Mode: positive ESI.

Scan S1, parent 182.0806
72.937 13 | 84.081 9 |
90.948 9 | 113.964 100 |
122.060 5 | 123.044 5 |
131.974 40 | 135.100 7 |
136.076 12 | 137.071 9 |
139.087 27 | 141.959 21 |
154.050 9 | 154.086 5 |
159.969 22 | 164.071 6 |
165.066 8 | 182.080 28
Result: Likely formula C9H11NO3 ([M+H]+, ion C9H12NO3+). Much of the strong signal is not assigned to this ion. Elutes at 35 s.

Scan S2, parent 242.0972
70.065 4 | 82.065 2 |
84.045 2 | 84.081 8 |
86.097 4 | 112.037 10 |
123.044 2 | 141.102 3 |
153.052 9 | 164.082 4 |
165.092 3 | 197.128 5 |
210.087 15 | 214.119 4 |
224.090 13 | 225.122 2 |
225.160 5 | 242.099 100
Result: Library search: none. No confident formula. Small ions: 86.097 C5H12N+, 84.081 C5H10N+, 84.045 C4H6NO+, 82.065 C5H8N+, 70.065 C4H8N+. Commonly read as 86.097 (leucine or isoleucine immonium), 84.081 (lysine or pipecolate immonium), 84.045 (glutamate or glutamine fragment), though other structures fit. Elutes at 35 s.

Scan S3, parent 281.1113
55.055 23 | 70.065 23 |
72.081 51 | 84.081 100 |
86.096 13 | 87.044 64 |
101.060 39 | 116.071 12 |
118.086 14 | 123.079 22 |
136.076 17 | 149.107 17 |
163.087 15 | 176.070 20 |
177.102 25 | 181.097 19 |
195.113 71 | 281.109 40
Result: Likely formula C13H16N2O5 ([M+H]+, ion C13H17N2O5+). A better scan would help confirm this. Confidence 0.74. Elutes at 35 s.
Candidates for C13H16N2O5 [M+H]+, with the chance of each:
- H-phe-asp-oh, NC(Cc1ccccc1)C(=O)NC(CC(=O)O)C(=O)O, p=0.50
- not listed, p=0.50
Annotated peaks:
- 55.055 C4H7+
- 70.065 C4H8N+
- 72.081 C4H10N+
- 84.081 C5H10N+ loss of C8H7NO5
- 86.096 C5H12N+ loss of C8H5NO5
- 87.044 C4H7O2+ loss of C9H10N2O3
- 101.060 C5H9O2+ loss of C8H8N2O3
- 116.071 C5H10NO2+ loss of C8H7NO3
- 118.086 C5H12NO2+ loss of C8H5NO3
- 136.076 C8H10NO+ loss of C5H7NO4
- 149.107 C9H13N2+ loss of C4H4O5
- 163.087 C9H11N2O+ loss of C4H6O4
- 176.070 C10H10NO2+ loss of C3H7NO3
- 177.102 C10H13N2O+ loss of C3H4O4
- 181.097 C9H13N2O2+ loss of C4H4O3
- 195.113 C10H15N2O2+ loss of C3H2O3

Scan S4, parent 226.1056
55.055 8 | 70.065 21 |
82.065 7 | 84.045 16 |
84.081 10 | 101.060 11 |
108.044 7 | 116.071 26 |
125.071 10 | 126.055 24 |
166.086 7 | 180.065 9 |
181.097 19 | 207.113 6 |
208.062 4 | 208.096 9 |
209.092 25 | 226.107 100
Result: Likely formula C11H15NO4 ([M+H]+, ion C11H16NO4+). Confidence 0.80. Elutes at 36 s.
Annotated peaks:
- 55.055 C4H7+ loss of C7H9NO4
- 70.065 C4H8N+ loss of C7H8O4
- 82.065 C5H8N+ loss of C6H8O4
- 84.045 C4H6NO+ loss of C7H10O3
- 84.081 C5H10N+ loss of C6H6O4
- 101.060 C5H9O2+ loss of C6H7NO2
- 108.044 C6H6NO+ loss of C5H10O3
- 116.071 C5H10NO2+ loss of C6H6O2
- 126.055 C6H8NO2+ loss of C5H8O2
- 166.086 C9H12NO2+ loss of C2H4O2
- 180.065 C9H10NO3+ loss of C2H6O
- 208.096 C11H14NO3+ loss of H2O
- 226.107 C11H16NO4+ (precursor)

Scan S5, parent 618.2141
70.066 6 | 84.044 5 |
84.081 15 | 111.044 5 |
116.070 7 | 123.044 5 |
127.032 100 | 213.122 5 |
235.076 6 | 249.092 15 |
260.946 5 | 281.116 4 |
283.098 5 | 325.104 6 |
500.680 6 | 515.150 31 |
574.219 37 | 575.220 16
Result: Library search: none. No confident formula. Small ions: 116.070 C5H10NO2+, 84.081 C5H10N+, 70.066 C4H8N+. Commonly read as 84.081 (lysine or pipecolate immonium), though other structures fit. Elutes at 36 s.

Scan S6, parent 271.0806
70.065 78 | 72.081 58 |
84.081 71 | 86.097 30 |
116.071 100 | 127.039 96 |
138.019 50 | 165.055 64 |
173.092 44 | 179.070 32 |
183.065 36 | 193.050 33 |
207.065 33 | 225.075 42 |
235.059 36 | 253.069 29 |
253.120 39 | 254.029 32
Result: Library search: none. No confident formula. Mass differences fit 2 H2O to 235.059, CH2O2 to 225.075, CH2O2 + H2O to 207.065. Small ions: 116.071 C5H10NO2+, 84.081 C5H10N+, 70.065 C4H8N+. Commonly read as 84.081 (lysine or pipecolate immonium), 70.065 (proline immonium), though other structures fit. Elutes at 36 s.

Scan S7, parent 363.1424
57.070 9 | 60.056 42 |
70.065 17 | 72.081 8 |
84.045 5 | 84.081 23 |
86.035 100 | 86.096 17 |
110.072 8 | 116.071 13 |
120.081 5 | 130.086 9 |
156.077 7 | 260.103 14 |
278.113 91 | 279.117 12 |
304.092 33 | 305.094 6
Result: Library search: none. No confident formula. Small ions: 116.071 C5H10NO2+, 86.096 C5H12N+, 84.081 C5H10N+, 72.081 C4H10N+, 70.065 C4H8N+, 57.070 C4H9+. Commonly read as 86.096 (leucine or isoleucine immonium), 84.081 (lysine or pipecolate immonium), 70.065 (proline immonium), though other structures fit. Elutes at 37 s.

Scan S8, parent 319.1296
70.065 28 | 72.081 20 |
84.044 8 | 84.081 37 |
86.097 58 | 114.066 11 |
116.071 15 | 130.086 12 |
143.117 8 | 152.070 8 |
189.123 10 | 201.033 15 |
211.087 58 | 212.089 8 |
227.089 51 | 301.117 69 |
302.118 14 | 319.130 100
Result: Likely formula C16H18N2O5 ([M+H]+, ion C16H19N2O5+). Confidence 0.75. Elutes at 38 s.
Candidates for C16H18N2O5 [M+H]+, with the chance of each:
- 1-(9H-pyrido[3,4-b]indol-1-yl)pentane-1,2,3,4,5-pentol, OCC(O)C(O)C(O)C(O)c1nccc2c1[nH]c1ccccc12 (in silico), p=0.11
- OCc1cc2c([nH]c3ccccc32)c(C(O)C(O)C(O)CO)n1, p=0.06
- 1-(1H-perimidin-2-yl)pentane-1,2,3,4,5-pentol, OCC(O)C(O)C(O)C(O)C1=Nc2cccc3cccc(c23)N1, p=0.04
- not listed, p=0.79
Annotated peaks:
- 70.065 C4H8N+
- 72.081 C4H10N+
- 84.044 C4H6NO+
- 84.081 C5H10N+
- 86.097 C5H12N+
- 116.071 C5H10NO2+
- 130.086 C6H12NO2+ loss of C10H7NO3
- 152.070 C8H10NO2+ loss of C8H9NO3
- 211.087 C13H11N2O+ loss of C3H8O4
- 301.117 C16H17N2O4+ loss of H2O
- 319.130 C16H19N2O5+ (precursor)

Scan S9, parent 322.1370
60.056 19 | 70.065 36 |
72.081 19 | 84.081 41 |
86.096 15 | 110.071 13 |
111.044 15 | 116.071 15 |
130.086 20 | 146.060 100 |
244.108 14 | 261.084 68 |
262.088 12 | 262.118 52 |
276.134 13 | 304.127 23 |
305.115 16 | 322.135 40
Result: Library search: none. Candidate ion formulas, none certain: C13H21N3NaO5+ (89% of fragment height). Mass differences fit H2O to 304.127. Small ions: 116.071 C5H10NO2+, 86.096 C5H12N+, 84.081 C5H10N+, 72.081 C4H10N+, 70.065 C4H8N+. Commonly read as 86.096 (leucine or isoleucine immonium), 84.081 (lysine or pipecolate immonium), 70.065 (proline immonium), though other structures fit. Elutes at 38 s.

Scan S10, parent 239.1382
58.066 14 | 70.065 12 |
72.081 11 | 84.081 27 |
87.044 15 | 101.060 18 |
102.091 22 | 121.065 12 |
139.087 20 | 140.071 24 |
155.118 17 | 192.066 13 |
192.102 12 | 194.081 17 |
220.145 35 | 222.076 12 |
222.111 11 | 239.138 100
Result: Likely formula C12H18N2O3 ([M+H]+, ion C12H19N2O3+). Confidence 0.78. Elutes at 39 s.
Annotated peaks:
- 58.066 C3H8N+ loss of C9H11NO3
- 70.065 C4H8N+ loss of C8H11NO3
- 72.081 C4H10N+ loss of C8H9NO3
- 84.081 C5H10N+ loss of C7H9NO3
- 87.044 C4H7O2+ loss of C8H12N2O
- 101.060 C5H9O2+ loss of C7H10N2O
- 102.091 C5H12NO+ loss of C7H7NO2
- 121.065 C8H9O+ loss of C4H10N2O2
- 139.087 C7H11N2O+ loss of C5H8O2
- 140.071 C7H10NO2+ loss of C5H9NO
- 155.118 C8H15N2O+ loss of C4H4O2
- 192.102 C11H14NO2+ loss of CH5NO
- 194.081 C10H12NO3+ loss of C2H7N
- 239.138 C12H19N2O3+ (precursor)

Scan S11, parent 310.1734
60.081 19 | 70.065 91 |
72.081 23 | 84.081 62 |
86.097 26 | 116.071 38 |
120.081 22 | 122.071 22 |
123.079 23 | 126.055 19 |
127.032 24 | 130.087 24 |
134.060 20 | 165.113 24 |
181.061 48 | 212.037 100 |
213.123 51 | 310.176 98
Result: Likely formula C13H25N3O4 ([M+Na]+, ion C13H25N3NaO4+). This ion alone may not settle the call. Confidence 0.86. Elutes at 39 s.
Annotated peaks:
- 60.081 C3H10N+
- 70.065 C4H8N+
- 72.081 C4H10N+
- 84.081 C5H10N+
- 86.097 C5H12N+
- 116.071 C5H10NO2+ loss of C8H15N2NaO2
- 120.081 C8H10N+ loss of C5H15N2NaO4
- 122.071 C6H8N3+ loss of C7H17NaO4
- 126.055 C6H8NO2+ loss of C7H17N2NaO2
- 130.087 C6H12NO2+ loss of C7H13N2NaO2
- 134.060 C8H8NO+ loss of C5H17N2NaO3
- 165.113 C7H17O4+ loss of C6H8N3Na
- 213.123 C10H17N2O3+ loss of C3H8NNaO
- 310.176 C13H25N3NaO4+ (precursor)

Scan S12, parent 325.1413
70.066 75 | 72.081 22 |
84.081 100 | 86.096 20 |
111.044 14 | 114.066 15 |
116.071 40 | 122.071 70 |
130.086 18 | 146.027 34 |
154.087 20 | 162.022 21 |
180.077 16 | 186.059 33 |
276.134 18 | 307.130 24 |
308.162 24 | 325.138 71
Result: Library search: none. No confident formula. Mass differences fit H2O to 307.130. Small ions: 116.071 C5H10NO2+, 86.096 C5H12N+, 84.081 C5H10N+, 72.081 C4H10N+, 70.066 C4H8N+. Commonly read as 86.096 (leucine or isoleucine immonium), 84.081 (lysine or pipecolate immonium), 70.066 (proline immonium), though other structures fit. Elutes at 39 s.

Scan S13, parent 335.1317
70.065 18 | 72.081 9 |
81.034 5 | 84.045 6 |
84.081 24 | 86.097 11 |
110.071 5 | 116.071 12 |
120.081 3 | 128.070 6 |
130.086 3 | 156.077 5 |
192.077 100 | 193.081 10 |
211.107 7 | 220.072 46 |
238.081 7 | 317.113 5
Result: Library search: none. No confident formula. Small ions: 116.071 C5H10NO2+, 86.097 C5H12N+, 84.081 C5H10N+, 84.045 C4H6NO+, 72.081 C4H10N+, 70.065 C4H8N+. Commonly read as 84.081 (lysine or pipecolate immonium), 70.065 (proline immonium), though other structures fit. Elutes at 40 s.

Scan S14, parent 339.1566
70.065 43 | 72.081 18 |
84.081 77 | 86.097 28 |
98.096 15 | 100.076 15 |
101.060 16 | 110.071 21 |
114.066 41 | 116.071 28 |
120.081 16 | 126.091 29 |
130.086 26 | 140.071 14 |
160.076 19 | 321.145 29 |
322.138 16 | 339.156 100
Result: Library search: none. No confident formula. Mass differences fit H2O to 321.145. Small ions: 120.081 C8H10N+, 116.071 C5H10NO2+, 98.096 C6H12N+, 86.097 C5H12N+, 84.081 C5H10N+, 72.081 C4H10N+, 70.065 C4H8N+. Commonly read as 120.081 (phenylalanine immonium), 86.097 (leucine or isoleucine immonium), 84.081 (lysine or pipecolate immonium), though other structures fit. Elutes at 40 s.

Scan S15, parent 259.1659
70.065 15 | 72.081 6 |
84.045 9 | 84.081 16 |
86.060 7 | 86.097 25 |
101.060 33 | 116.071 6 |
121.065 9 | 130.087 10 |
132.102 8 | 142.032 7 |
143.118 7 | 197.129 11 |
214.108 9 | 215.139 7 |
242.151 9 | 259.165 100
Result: The ion is C12H23N2O4+. A better scan would help confirm this. Confidence 0.94. Elutes at 41 s.
Annotated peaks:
- 70.065 C4H8N+ loss of C8H15NO4
- 72.081 C4H10N+ loss of C8H13NO4
- 84.045 C4H6NO+ loss of C8H17NO3
- 84.081 C5H10N+ loss of C7H13NO4
- 86.060 C4H8NO+ loss of C8H15NO3
- 86.097 C5H12N+ loss of C7H11NO4
- 101.060 C5H9O2+ loss of C7H14N2O2
- 116.071 C5H10NO2+ loss of C7H13NO2
- 121.065 C8H9O+ loss of C4H14N2O3
- 130.087 C6H12NO2+ loss of C6H11NO2
- 132.102 C6H14NO2+ loss of C6H9NO2
- 143.118 C7H15N2O+ loss of C5H8O3
- 197.129 C10H17N2O2+ loss of C2H6O2
- 214.108 C10H16NO4+ loss of C2H7N
- 215.139 C10H19N2O3+ loss of C2H4O
- 259.165 C12H23N2O4+ (precursor)

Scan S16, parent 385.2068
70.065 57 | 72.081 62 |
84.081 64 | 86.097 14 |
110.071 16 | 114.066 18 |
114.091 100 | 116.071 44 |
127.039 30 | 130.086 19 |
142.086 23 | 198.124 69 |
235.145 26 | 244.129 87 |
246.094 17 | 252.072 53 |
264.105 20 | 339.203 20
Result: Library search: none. Candidate ion formulas, none certain: C17H29N4O6+ (90% of fragment height). Mass differences fit CH2O2 to 339.203. Small ions: 116.071 C5H10NO2+, 86.097 C5H12N+, 84.081 C5H10N+, 72.081 C4H10N+, 70.065 C4H8N+. Commonly read as 84.081 (lysine or pipecolate immonium), 70.065 (proline immonium), though other structures fit. Elutes at 41 s.

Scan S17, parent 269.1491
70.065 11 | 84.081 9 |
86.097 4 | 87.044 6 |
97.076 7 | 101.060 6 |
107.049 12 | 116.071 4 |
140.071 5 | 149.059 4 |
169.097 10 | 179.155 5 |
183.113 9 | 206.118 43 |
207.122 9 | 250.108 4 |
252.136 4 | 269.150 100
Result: Likely formula C13H20N2O4 ([M+H]+, ion C13H21N2O4+). Confidence 0.74. Elutes at 41 s.
Candidates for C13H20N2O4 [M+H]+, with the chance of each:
- NCCCCNC(Cc1ccc(O)c(O)c1)C(=O)O (in silico), p=0.17
- C#CC1CCOC1C(=O)NCCCCC(N)C(=O)O, p=0.05
- not listed, p=0.78
Annotated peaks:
- 70.065 C4H8N+ loss of C9H13NO4
- 84.081 C5H10N+ loss of C8H11NO4
- 86.097 C5H12N+ loss of C8H9NO4
- 87.044 C4H7O2+ loss of C9H14N2O2
- 97.076 C5H9N2+ loss of C8H12O4
- 101.060 C5H9O2+ loss of C8H12N2O2
- 107.049 C7H7O+ loss of C6H14N2O3
- 116.071 C5H10NO2+ loss of C8H11NO2
- 140.071 C7H10NO2+ loss of C6H11NO2
- 149.059 C9H9O2+ loss of C4H12N2O2
- 169.097 C8H13N2O2+ loss of C5H8O2
- 179.155 C11H19N2+ loss of C2H2O4
- 183.113 C9H15N2O2+ loss of C4H6O2
- 206.118 C12H16NO2+ loss of CH5NO2
- 269.150 C13H21N2O4+ (precursor)

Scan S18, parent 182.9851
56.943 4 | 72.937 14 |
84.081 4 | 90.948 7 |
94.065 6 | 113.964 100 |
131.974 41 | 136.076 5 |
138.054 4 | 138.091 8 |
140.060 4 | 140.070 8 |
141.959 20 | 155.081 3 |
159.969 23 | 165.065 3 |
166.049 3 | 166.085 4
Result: Likely inorganic or metal-containing ion. Confidence 0.80. Elutes at 42 s.

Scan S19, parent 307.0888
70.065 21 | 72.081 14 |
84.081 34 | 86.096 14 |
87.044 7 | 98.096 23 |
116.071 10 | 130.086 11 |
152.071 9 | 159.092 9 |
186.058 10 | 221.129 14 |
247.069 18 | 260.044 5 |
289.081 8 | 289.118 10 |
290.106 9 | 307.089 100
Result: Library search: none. Candidate ion formulas, none certain: C15H13F2N2O3+ (74% of fragment height); C9H15N4O8+ (70% of fragment height). The first would be C15H12F2N2O3 as [M+H]+. Assuming C15H13F2N2O3+: fragment formulas: 247.069 C13H9F2N2O+, 152.071 C8H10NO2+, 116.071 C5H10NO2+, 87.044 C4H7O2+, 84.081 C5H10N+, 70.065 C4H8N+. Mass differences fit C2H4O2 to 247.069. Elutes at 42 s.

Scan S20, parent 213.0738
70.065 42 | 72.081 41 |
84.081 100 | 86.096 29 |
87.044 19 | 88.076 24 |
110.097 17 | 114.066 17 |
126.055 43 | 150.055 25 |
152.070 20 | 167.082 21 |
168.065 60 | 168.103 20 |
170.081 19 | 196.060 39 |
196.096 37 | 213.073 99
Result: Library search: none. No confident formula. Small ions: 87.044 C4H7O2+, 70.065 C4H8N+. Commonly read as 70.065 (proline immonium), though other structures fit. Elutes at 44 s.

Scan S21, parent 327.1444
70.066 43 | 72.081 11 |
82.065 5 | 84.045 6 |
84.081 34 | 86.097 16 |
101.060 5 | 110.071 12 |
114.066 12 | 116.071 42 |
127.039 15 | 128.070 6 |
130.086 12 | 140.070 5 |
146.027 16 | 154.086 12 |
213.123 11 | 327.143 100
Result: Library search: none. Candidate ion formulas, none certain: C17H19N4O3+ (94% of fragment height). Small ions: 116.071 C5H10NO2+, 86.097 C5H12N+, 84.081 C5H10N+, 84.045 C4H6NO+, 82.065 C5H8N+, 72.081 C4H10N+, 70.066 C4H8N+. Commonly read as 86.097 (leucine or isoleucine immonium), 84.081 (lysine or pipecolate immonium), 70.066 (proline immonium), though other structures fit. Elutes at 44 s.

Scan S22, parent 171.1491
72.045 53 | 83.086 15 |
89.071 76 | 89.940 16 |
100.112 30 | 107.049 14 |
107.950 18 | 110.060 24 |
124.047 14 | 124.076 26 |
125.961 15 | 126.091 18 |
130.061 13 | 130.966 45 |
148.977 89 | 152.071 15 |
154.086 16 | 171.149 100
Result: Likely formula C9H18N2O ([M+H]+, ion C9H19N2O+). Elutes at 44 s.

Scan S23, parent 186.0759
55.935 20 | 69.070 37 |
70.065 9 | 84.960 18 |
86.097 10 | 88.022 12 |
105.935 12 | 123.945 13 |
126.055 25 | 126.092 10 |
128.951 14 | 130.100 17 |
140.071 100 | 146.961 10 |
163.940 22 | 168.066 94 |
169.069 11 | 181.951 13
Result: Likely formula C8H11NO4 ([M+H]+, ion C8H12NO4+). Confidence 0.86. Elutes at 45 s.
Annotated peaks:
- 69.070 C5H9+ loss of C3H3NO4
- 70.065 C4H8N+ loss of C4H4O4
- 86.097 C5H12N+ loss of C3O4
- 126.055 C6H8NO2+ loss of C2H4O2
- 140.071 C7H10NO2+ loss of CH2O2
- 168.066 C8H10NO3+ loss of H2O

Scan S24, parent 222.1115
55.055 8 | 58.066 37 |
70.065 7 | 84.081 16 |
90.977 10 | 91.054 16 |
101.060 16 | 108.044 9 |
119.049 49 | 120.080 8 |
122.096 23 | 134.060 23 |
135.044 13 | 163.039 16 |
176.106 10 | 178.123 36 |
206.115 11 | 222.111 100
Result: The ion is C12H16NO3+. A better scan would help confirm this. Confidence 0.97. Elutes at 45 s.
Annotated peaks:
- 55.055 C4H7+ loss of C8H9NO3
- 58.066 C3H8N+ loss of C9H8O3
- 70.065 C4H8N+ loss of C8H8O3
- 84.081 C5H10N+ loss of C7H6O3
- 91.054 C7H7+ loss of C5H9NO3
- 101.060 C5H9O2+ loss of C7H7NO
- 108.044 C6H6NO+ loss of C6H10O2
- 119.049 C8H7O+ loss of C4H9NO2
- 120.080 C8H10N+ loss of C4H6O3
- 122.096 C8H12N+ loss of C4H4O3
- 134.060 C8H8NO+ loss of C4H8O2
- 135.044 C8H7O2+ loss of C4H9NO
- 163.039 C9H7O3+ loss of C3H9N
- 176.106 C11H14NO+ loss of CH2O2
- 178.123 C11H16NO+ loss of CO2
- 222.111 C12H16NO3+ (precursor)

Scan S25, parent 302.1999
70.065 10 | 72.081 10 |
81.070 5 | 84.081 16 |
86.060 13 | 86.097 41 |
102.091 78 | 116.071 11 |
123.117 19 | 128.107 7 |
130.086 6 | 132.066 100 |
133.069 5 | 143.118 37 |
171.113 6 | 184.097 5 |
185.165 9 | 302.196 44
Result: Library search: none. No confident formula. Small ions: 123.117 C9H15+, 86.097 C5H12N+, 86.060 C4H8NO+, 84.081 C5H10N+, 72.081 C4H10N+, 70.065 C4H8N+. Commonly read as 86.097 (leucine or isoleucine immonium), 84.081 (lysine or pipecolate immonium), though other structures fit. Elutes at 45 s.

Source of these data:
Species: Mus musculus
Instrument: Q Exactive
Preparation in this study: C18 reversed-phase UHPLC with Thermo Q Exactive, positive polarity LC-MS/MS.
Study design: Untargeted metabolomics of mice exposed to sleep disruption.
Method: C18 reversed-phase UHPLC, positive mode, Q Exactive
Treatment: sleep disruption (group not specified)
Strain: C57BL/6N
Data set: ONR MouseStudy
